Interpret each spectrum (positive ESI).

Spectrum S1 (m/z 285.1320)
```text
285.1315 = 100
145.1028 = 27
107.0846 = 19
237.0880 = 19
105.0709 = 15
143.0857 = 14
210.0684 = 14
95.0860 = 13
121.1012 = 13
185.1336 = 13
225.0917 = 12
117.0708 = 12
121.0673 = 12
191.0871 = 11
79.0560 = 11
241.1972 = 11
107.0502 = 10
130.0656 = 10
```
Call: Low-mass fragments fit 145.1028 C11H13+, 143.0857 C11H11+, 130.0656 C9H8N+, 121.1012 C9H13+, 117.0708 C9H9+, 107.0502 C7H7O+, 105.0709 C8H9+, 95.0860 C7H11+. RT = 3.6 min

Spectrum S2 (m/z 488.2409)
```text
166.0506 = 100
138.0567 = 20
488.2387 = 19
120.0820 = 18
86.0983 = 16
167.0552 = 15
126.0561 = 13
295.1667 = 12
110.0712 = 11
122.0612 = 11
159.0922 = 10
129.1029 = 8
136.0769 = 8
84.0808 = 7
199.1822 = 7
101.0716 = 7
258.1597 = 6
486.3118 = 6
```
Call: Low-mass fragments fit 159.0922 C10H11N2+, 138.0567 C7H8NO2+, 136.0769 C8H10NO+, 126.0561 C6H8NO2+, 122.0612 C7H8NO+, 120.0820 C8H10N+, 110.0712 C5H8N3+, 101.0716 C4H9N2O+, 84.0808 C5H10N+. RT = 3.6 min

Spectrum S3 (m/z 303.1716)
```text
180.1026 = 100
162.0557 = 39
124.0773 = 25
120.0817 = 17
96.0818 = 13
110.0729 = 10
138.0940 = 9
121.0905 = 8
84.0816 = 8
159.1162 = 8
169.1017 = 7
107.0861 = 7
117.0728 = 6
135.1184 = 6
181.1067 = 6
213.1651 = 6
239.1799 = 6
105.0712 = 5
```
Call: Ion C17H23N2O3+, likely [M+H]+ of C17H22N2O3; structure open. RT = 3.6 min.
Peak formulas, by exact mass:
84.0816 C5H10N+
96.0818 C6H10N+
105.0712 C8H9+
107.0861 C8H11+
120.0817 C8H10N+
124.0773 C7H10NO+
135.1184 C10H15+
162.0557 C9H8NO2+
169.1017 C13H13+
180.1026 C10H14NO2+
213.1651 C16H21+ (CH2N2O3 lost)

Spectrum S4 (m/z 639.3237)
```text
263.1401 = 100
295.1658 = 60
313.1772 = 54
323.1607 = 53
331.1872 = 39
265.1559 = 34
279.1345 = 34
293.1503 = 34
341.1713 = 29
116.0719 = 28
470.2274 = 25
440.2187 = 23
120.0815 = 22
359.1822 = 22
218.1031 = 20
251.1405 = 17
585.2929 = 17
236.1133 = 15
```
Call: Best ion formula, uncertain: C30H47N4O11+. RT = 3.4 min.
Peak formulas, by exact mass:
116.0719 C5H10NO2+
120.0815 C8H10N+
218.1031 C9H16NO5+
251.1405 C13H19N2O3+
263.1401 C14H19N2O3+
265.1559 C14H21N2O3+
279.1345 C14H19N2O4+
293.1503 C15H21N2O4+
295.1658 C15H23N2O4+
313.1772 C15H25N2O5+
323.1607 C16H23N2O5+
331.1872 C15H27N2O6+
341.1713 C16H25N2O6+
359.1822 C16H27N2O7+
440.2187 C21H32N2O8+•
Chance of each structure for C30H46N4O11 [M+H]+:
CC(C)CC(NC(=O)C(NCC(=O)C(O)C(O)C(O)CO)C(C)O)C(=O)NC(Cc1ccccc1)C(=O)N1CCCC1C(=O)O (in silico) 14%
not listed 86%

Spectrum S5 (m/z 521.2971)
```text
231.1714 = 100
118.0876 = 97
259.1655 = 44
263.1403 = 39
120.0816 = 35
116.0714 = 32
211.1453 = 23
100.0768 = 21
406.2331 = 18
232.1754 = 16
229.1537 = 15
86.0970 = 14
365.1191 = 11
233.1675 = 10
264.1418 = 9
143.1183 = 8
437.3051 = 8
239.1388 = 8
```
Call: Best ion formula, uncertain: C26H41N4O7+. RT = 3.6 min.
Peak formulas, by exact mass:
86.0970 C5H12N+
100.0768 C5H10NO+
116.0714 C5H10NO2+
118.0876 C5H12NO2+
120.0816 C8H10N+
143.1183 C7H15N2O+
211.1453 C11H19N2O2+
231.1714 C11H23N2O3+
233.1675 C14H21N2O+
259.1655 C12H23N2O4+
263.1403 C14H19N2O3+
437.3051 C24H41N2O5+ (C2N2O2 lost)

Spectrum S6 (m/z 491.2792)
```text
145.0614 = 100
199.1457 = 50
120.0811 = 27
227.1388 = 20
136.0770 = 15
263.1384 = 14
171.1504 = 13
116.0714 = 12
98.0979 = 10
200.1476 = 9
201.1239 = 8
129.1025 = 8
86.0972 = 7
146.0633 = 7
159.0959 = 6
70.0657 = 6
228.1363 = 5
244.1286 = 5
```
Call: Low-mass fragments fit 145.0614 C5H9N2O3+, 136.0770 C8H10NO+, 120.0811 C8H10N+, 116.0714 C5H10NO2+, 98.0979 C6H12N+, 86.0972 C5H12N+, 70.0657 C4H8N+. RT = 3.5 min

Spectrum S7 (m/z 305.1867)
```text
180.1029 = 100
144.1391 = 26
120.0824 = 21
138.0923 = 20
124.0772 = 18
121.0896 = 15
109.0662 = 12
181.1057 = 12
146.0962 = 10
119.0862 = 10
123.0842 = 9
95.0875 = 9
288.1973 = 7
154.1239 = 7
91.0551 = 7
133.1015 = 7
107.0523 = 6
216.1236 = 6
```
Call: Best ion formula, uncertain: C17H25N2O3+. This scan alone may not settle the call. RT = 3.7 min.
Peak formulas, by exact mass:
91.0551 C7H7+
109.0662 C7H9O+
119.0862 C9H11+
120.0824 C8H10N+
121.0896 C8H11N+•
124.0772 C7H10NO+
133.1015 C10H13+
138.0923 C8H12NO+
144.1391 C8H18NO+
154.1239 C9H16NO+
180.1029 C10H14NO2+

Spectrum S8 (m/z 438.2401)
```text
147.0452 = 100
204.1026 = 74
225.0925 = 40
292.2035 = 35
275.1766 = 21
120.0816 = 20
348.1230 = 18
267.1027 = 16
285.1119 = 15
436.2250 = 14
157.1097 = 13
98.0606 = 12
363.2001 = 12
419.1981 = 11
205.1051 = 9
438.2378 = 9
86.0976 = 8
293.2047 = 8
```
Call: [M+H]+ of C25H31N3O4; probably Dicoumaroyl Spermidine, O=C(C=Cc1ccc(O)cc1)NCCCCNCCCNC(=O)C=Cc1ccc(O)cc1 or a near isomer. RT = 3.5 min.
Peak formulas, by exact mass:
86.0976 C5H12N+
98.0606 C5H8NO+
120.0816 C8H10N+
147.0452 C9H7O2+
204.1026 C12H14NO2+
225.0925 C15H13O2+
267.1027 C17H15O3+
275.1766 C16H23N2O2+
285.1119 C15H15N3O3+•
292.2035 C16H26N3O2+
363.2001 C24H27O3+ (CH5N3O lost)
438.2378 precursor
Chance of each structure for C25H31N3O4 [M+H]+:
Dicoumaroyl Spermidine, O=C(C=Cc1ccc(O)cc1)NCCCCNCCCNC(=O)C=Cc1ccc(O)cc1 48%
O=C1CC(c2ccc(O)cc2)NCCCN(C(=O)C=Cc2ccc(O)cc2)CCCCN1 18%
not listed 34%

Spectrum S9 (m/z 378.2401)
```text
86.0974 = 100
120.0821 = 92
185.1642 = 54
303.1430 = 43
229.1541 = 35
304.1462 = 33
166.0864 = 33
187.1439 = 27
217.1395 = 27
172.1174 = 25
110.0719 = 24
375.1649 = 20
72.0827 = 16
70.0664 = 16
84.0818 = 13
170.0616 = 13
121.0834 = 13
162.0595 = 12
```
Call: [M+H]+ of C20H31N3O4; a weak lead is Val-Leu-Phe, CC(C)CC(NC(=O)C(N)C(C)C)C(=O)NC(Cc1ccccc1)C(=O)O or something close to it. RT = 3.5 min

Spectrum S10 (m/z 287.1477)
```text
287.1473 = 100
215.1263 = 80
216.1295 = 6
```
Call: Best ion formula, uncertain: C12H24NaO6+. RT = 3.5 min.
Peak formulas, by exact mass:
215.1263 C9H20NaO4+ (C3H4O2 lost)
287.1473 precursor

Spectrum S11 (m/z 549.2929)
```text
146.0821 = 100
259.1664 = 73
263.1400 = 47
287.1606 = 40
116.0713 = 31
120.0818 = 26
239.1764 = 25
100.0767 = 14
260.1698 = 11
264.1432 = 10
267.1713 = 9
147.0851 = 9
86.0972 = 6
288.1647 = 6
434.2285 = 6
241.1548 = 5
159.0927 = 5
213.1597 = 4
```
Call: Best ion formula, uncertain: C27H41N4O8+. RT = 3.6 min.
Peak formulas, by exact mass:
86.0972 C5H12N+
100.0767 C5H10NO+
116.0713 C5H10NO2+
120.0818 C8H10N+
146.0821 C6H12NO3+
159.0927 C10H11N2+
239.1764 C13H23N2O2+
259.1664 C12H23N2O4+
263.1400 C14H19N2O3+
267.1713 C14H23N2O3+
287.1606 C13H23N2O5+

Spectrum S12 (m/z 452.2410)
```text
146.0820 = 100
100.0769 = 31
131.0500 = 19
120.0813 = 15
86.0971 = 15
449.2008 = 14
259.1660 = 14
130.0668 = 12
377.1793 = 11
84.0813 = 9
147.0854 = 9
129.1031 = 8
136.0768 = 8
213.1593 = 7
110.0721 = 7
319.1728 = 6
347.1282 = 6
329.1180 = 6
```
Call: Ion C22H34N3O7+, likely [M+H]+ of C22H33N3O7; structure open. Likely class: Carboxylic acids and derivatives. This scan alone may not settle the call. RT = 3.5 min.
Peak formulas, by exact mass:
84.0813 C5H10N+
86.0971 C5H12N+
100.0769 C5H10NO+
110.0721 C5H8N3+
120.0813 C8H10N+
129.1031 C6H13N2O+
130.0668 C9H8N+
131.0500 C9H7O+
136.0768 C8H10NO+
146.0820 C6H12NO3+
259.1660 C12H23N2O4+

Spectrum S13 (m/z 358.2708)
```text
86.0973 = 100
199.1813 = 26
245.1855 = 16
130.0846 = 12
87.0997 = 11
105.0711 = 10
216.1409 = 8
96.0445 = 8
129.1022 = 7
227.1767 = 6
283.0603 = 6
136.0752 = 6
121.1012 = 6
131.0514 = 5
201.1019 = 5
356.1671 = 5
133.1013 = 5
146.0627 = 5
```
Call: Ion C18H36N3O4+, likely [M+H]+ of C18H35N3O4; structure open. This scan alone may not settle the call. RT = 3.6 min.
Peak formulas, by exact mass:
86.0973 C5H12N+
96.0445 C5H6NO+
105.0711 C8H9+
121.1012 C9H13+
129.1022 C6H13N2O+
133.1013 C10H13+
199.1813 C11H23N2O+
227.1767 C12H23N2O2+
Chance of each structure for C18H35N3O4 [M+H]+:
Leu-leu-leu, CC(C)CC(N)C(=O)NC(CC(C)C)C(=O)NC(CC(C)C)C(=O)O 12%
Leu-Leu-Ile, CCC(C)C(NC(=O)C(CC(C)C)NC(=O)C(N)CC(C)C)C(=O)O 3%
Ile-Ile-Ile, CCC(C)C(N)C(=O)NC(C(=O)NC(C(=O)O)C(C)CC)C(C)CC 3%
not listed 82%

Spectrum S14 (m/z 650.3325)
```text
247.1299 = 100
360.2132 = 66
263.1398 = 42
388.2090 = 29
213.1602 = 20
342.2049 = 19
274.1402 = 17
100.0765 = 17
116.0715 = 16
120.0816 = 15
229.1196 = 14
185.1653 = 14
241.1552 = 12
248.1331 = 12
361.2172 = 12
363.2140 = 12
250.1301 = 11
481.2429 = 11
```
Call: Low-mass fragments fit 120.0816 C8H10N+, 116.0715 C5H10NO2+. RT = 3.7 min

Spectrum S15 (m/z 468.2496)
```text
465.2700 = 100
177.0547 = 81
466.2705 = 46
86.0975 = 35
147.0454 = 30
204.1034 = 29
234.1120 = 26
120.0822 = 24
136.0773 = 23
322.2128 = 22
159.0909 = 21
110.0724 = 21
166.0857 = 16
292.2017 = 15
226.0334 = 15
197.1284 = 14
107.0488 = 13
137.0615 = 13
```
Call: Ion C26H34N3O5+, likely [M+H]+ of C26H33N3O5; structure open. This scan alone may not settle the call. RT = 3.6 min.
Peak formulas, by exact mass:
86.0975 C5H12N+
107.0488 C5H5N3+•
110.0724 C5H8N3+
120.0822 C8H10N+
136.0773 C8H10NO+
137.0615 C8H9O2+
147.0454 C9H7O2+
177.0547 C8H7N3O2+•
204.1034 C12H14NO2+
322.2128 C17H28N3O3+
Chance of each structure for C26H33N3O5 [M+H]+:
COc1cc(C=CC(=O)NCCCNCCCCNC(=O)C=Cc2ccc(O)cc2)ccc1O 8%
COc1cc(C=CC(=O)NCCCCNCCCNC(=O)C=Cc2ccc(O)cc2)ccc1O 6%
COc1cc(C=CC(=O)NCCCN(CCCCN)C(=O)C=Cc2ccc(O)cc2)ccc1O 6%
COc1cc(C=CC(=O)N(CCCN)CCCCNC(=O)C=Cc2ccc(O)cc2)ccc1O 5%
COc1cc(C=CC(=O)N(CCCCN)CCCNC(=O)C=Cc2ccc(O)cc2)ccc1O 4%
not listed 71%

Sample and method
Source: Mus musculus
Instrument: maXis
Study design: Fecal metabolomics of mice to study how APE1 protects the digestive tract from DNA damage initiated by bacterial infection. Mouse groups (wild type, heterozygous, and other genotypes) were sampled at several weeks.
Preparation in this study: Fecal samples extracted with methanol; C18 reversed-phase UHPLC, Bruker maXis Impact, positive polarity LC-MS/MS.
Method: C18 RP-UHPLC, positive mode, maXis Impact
Material: feces
Extract: methanol
Study: SEED Mouse Fecal
Accession: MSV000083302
